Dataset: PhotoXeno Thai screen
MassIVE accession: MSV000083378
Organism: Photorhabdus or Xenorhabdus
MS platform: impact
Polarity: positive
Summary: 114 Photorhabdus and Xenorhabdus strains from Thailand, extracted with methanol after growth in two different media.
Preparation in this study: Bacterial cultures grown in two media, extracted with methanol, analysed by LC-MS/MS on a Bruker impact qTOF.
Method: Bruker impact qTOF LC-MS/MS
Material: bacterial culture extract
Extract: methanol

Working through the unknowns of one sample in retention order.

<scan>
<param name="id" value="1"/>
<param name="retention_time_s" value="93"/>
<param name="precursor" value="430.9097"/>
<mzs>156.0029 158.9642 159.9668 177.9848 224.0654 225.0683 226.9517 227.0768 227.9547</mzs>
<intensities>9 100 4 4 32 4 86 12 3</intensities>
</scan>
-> Likely salt cluster ion: C6O6F9Na4+. Confidence 0.89.

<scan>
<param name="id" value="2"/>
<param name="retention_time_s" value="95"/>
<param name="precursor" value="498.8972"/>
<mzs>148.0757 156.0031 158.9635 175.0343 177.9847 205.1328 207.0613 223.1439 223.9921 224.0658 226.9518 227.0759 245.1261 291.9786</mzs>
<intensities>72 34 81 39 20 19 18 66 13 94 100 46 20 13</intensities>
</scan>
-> Likely inorganic or metal-containing ion. A better scan would help confirm this. Confidence 0.74.

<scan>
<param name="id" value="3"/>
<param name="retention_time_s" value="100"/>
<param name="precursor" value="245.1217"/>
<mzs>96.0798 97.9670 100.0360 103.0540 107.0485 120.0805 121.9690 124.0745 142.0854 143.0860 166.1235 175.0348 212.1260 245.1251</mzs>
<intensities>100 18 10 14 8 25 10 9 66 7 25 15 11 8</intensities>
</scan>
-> Small ions: 166.1235 C10H16NO+. No confident formula. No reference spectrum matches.

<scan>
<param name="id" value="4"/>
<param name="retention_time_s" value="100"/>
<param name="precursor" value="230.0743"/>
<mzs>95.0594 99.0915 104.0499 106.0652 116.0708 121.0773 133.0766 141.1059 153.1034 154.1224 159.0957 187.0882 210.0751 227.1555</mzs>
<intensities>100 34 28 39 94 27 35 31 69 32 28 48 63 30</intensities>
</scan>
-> Small ions: 99.0915 C5H11N2+. No confident formula. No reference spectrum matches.

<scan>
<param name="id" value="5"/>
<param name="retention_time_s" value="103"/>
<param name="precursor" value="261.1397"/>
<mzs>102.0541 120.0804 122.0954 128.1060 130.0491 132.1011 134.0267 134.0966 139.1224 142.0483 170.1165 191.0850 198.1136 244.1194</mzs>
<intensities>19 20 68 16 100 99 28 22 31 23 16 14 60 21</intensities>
<ion>"C4H8NO2+" "C8H10N+" "C8H12N+" "C7H14NO+" "C5H8NO3+" "C6H14NO2+" "" "C9H12N+" "C8H15N2+" "C6H8NO3+" "C9H16NO2+ (C2H5NO3 lost)" "" "C10H16NO3+ (CH5NO2 lost)" "C11H18NO5+ (NH3 lost)"</ion>
</scan>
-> Tentative composition C11H21N2O5+. A better scan would help confirm this. Confidence 0.52.
Structure candidates for C11H20N2O5 [M+H]+, most likely first: gamma-Glu-Ile, CCC(C)C(NC(=O)CCC(N)C(=O)O)C(=O)O 15% | 2-[[(4S)-4-amino-4-carboxybutanoyl]amino]hexanoic acid, CCCCC(NC(=O)CCC(N)C(=O)O)C(=O)O 10% | gamma-Glutamylleucine, CC(C)CC(NC(=O)CCC(N)C(=O)O)C(=O)O 4% | none of these 71%

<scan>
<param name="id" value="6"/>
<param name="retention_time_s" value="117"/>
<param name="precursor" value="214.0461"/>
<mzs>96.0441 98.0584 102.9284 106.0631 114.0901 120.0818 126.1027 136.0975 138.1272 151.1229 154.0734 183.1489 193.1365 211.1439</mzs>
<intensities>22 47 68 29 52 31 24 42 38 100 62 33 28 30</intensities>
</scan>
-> Composition C10H9NNaO3+; not identified further. Another ion of the same compound would help confirm this. Much of the strong signal is not assigned to this ion.

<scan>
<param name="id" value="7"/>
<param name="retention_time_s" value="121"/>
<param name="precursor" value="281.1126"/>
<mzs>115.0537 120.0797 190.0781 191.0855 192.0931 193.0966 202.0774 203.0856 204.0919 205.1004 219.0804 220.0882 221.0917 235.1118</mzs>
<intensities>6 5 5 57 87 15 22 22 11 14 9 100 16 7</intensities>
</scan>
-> Tentative composition C13H17N2O5+. A better scan would help confirm this. Much of the strong signal is not assigned to this ion.

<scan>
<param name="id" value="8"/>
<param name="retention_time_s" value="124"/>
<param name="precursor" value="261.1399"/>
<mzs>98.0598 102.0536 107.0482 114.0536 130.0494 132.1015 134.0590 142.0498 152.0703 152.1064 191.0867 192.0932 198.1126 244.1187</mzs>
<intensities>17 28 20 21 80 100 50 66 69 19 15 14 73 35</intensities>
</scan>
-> No confident formula. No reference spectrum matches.

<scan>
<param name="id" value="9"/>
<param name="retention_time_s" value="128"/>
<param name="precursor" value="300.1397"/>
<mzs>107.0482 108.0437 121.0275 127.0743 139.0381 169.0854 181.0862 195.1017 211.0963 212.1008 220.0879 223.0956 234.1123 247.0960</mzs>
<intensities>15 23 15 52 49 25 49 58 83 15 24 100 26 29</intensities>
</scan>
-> Formula candidates: C14H22NO6+ 0.19. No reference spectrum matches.

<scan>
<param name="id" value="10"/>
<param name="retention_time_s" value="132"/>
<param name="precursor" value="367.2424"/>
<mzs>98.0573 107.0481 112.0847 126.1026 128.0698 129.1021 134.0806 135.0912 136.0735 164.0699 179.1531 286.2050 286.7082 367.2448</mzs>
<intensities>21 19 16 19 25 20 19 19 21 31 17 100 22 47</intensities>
<ion>"" "C7H7O+" "C5H10N3+" "C6H12N3+" "C6H10NO2+" "C6H13N2O+" "C5H12NO3+" "C8H11N2+" "" "C9H10NO2+" "C11H19N2+" "" "" "C17H31N6O3+ precursor"</ion>
</scan>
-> Tentative composition C17H31N6O3+. Another ion of the same compound would help confirm this. Confidence 0.56.

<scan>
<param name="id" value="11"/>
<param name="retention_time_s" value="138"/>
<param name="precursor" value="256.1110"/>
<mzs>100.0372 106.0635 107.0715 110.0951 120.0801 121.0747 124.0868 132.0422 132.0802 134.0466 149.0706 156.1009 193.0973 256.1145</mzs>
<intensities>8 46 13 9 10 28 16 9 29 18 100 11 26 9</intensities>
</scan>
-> Formula candidates: C11H18N3O2S+ 0.10. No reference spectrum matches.

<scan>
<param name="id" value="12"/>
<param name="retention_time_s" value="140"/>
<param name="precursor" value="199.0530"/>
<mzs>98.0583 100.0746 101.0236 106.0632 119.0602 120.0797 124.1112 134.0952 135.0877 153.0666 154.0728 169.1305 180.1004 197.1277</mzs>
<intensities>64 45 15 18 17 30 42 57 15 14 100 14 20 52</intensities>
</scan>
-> No confident formula. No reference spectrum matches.

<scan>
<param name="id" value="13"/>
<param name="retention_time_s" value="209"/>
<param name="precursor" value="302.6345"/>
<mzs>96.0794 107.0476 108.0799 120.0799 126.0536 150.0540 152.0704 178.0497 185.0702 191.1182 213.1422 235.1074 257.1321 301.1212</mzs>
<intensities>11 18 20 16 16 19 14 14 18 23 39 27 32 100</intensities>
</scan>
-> No confident formula. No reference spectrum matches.

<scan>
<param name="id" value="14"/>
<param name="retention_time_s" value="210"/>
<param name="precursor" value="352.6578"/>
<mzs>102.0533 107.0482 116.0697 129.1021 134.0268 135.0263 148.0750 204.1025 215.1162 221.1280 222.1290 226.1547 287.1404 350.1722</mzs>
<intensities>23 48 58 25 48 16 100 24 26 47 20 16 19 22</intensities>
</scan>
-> Small ions: 116.0697 C5H10NO2+, 102.0533 C4H8NO2+. No confident formula. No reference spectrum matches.

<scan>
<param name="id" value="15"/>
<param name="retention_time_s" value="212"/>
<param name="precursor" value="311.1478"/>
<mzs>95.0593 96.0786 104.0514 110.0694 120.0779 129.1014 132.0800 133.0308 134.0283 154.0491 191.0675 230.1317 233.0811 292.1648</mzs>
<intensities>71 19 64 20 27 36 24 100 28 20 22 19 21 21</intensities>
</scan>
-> No confident formula. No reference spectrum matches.

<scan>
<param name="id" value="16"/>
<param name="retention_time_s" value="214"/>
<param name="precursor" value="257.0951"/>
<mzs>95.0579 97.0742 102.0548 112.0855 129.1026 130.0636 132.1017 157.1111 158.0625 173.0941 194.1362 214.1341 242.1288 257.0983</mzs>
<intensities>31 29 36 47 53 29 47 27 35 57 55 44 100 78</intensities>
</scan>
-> Small ions: 102.0548 C4H8NO2+. No confident formula. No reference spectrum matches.

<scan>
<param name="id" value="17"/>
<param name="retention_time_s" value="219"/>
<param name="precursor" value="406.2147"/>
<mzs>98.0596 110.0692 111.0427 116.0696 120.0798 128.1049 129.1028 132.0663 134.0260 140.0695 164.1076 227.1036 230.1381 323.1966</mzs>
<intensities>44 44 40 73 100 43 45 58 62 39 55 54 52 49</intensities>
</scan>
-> Small ions: 116.0696 C5H10NO2+. No confident formula. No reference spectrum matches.

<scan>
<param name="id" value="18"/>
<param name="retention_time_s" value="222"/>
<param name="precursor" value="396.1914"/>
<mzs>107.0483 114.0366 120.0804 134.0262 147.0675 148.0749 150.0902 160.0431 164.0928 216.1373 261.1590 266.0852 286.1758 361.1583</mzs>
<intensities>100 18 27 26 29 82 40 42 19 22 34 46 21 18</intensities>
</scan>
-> Formula candidates: C19H30N3O4S+ 0.08. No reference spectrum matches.

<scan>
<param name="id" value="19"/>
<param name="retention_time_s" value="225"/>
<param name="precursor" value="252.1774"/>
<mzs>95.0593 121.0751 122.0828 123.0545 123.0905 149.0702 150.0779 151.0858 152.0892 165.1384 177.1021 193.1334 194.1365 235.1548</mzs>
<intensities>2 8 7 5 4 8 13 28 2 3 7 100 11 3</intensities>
<ion>"" "C7H9N2+" "" "C6H7N2O+" "C7H11N2+" "C8H9N2O+" "" "C8H11N2O+" "" "" "C10H13N2O+ (C2H9N3 lost)" "C11H17N2O+ (CH5N3 lost)" "" ""</ion>
</scan>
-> Tentative composition C12H22N5O+. A better scan would help confirm this. Confidence 0.54.
Structure candidates for C12H21N5O [M+H]+, most likely first: CC(C)C1C(=O)C(CCCNC(=N)N)=NC=C1N 10% | CCC(C)c1ncc(CCCNC(=N)N)[nH]c1=O (in silico) 4% | Arglecin, CC(C)Cc1ncc(CCCNC(=N)N)[nH]c1=O 3% | none of these 83%

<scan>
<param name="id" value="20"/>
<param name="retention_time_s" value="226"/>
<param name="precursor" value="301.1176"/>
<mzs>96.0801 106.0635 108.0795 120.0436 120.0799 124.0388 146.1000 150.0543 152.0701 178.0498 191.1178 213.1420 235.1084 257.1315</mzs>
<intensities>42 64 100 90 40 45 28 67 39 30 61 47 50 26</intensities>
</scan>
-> Formula candidates: C16H17N2O4+ 0.13. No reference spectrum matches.

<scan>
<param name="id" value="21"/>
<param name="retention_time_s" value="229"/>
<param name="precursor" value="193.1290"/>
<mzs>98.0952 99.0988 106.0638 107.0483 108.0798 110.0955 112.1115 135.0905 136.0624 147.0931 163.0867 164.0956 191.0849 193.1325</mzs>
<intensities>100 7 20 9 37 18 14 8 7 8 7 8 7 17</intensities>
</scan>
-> Small ions: 112.1115 C7H14N+, 98.0952 C6H12N+. No confident formula. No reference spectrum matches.

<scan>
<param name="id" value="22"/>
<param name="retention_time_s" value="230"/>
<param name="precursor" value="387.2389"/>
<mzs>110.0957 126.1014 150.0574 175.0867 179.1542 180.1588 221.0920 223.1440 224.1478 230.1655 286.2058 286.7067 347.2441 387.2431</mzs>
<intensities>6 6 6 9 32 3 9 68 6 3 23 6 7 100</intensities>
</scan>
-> Formula candidates: C18H35N4O3S+ 0.08. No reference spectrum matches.

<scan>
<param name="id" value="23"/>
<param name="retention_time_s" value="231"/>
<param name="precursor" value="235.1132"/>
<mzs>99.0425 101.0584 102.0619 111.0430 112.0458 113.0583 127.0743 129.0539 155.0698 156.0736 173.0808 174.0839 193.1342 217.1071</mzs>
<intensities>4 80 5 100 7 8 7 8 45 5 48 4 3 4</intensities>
<ion>"C5H7O2+" "C5H9O2+" "" "C6H7O2+" "" "C6H9O2+" "C7H11O2+" "C6H9O3+" "C8H11O3+ (C2H8O3 lost)" "" "C8H13O4+ (C2H6O2 lost)" "" "" "C10H17O5+ (H2O lost)"</ion>
</scan>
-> C10H19O6+; most likely C10H18O6 as [M+H]+. No structure assigned. A better scan would help confirm this. Confidence 0.81.
Structure candidates for C10H18O6 [M+H]+, most likely first: 6-[2-(2-hydroxyethoxy)ethoxy]-6-oxohexanoic acid, O=C(O)CCCCC(=O)OCCOCCO 43% | bis(2-hydroxyethyl) hexanedioate, O=C(CCCCC(=O)OCCO)OCCO 14% | none of these 43%

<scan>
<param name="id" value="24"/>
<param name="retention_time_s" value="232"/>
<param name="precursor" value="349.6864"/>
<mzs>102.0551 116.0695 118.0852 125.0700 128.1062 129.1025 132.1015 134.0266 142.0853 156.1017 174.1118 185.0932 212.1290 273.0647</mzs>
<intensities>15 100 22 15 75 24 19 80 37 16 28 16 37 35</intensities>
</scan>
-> Small ions: 118.0852 C5H12NO2+, 116.0695 C5H10NO2+, 102.0551 C4H8NO2+. No confident formula. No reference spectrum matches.

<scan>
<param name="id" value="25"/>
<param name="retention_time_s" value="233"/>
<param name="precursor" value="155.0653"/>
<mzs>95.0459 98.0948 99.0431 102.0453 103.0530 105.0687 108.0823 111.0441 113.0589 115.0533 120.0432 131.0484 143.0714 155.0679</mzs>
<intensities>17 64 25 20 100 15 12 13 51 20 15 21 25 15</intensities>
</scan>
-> Neutral losses: C2H4O2 to 95.0459. No confident formula. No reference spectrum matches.

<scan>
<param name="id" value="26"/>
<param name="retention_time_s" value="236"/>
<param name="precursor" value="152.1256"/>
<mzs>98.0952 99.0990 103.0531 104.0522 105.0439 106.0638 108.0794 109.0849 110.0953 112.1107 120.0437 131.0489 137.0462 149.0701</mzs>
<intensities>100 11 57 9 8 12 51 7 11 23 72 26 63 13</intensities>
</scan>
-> Neutral losses: 3 H2O to 98.0952. No confident formula. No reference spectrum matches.

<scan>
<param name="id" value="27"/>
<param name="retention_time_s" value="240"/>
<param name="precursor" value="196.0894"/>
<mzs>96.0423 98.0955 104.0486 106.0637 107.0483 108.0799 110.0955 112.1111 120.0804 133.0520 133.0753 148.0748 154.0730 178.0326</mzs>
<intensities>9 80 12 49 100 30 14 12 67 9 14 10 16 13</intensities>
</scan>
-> Formula candidates: C9H14N3S+ 0.35. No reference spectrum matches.

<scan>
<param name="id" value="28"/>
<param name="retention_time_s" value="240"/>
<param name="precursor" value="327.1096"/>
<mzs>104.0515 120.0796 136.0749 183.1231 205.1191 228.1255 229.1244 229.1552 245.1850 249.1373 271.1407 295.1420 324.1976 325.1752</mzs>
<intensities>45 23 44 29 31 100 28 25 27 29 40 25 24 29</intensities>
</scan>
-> No confident formula. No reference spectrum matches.

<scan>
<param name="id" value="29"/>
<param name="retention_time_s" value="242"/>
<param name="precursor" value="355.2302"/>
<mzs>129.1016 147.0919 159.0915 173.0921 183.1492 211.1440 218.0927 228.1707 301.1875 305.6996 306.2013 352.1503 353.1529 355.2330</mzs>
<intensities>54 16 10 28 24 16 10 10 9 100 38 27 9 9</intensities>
<ion>"C6H13N2O+" "C9H11N2+" "C10H11N2+" "C7H13N2O3+" "C10H19N2O+" "C11H19N2O2+" "" "" "C13H25N4O4+ (C4H6 lost)" "" "" "" "" "C17H31N4O4+ precursor"</ion>
</scan>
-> Tentative composition C17H31N4O4+. Another ion of the same compound would help confirm this. Confidence 0.58.
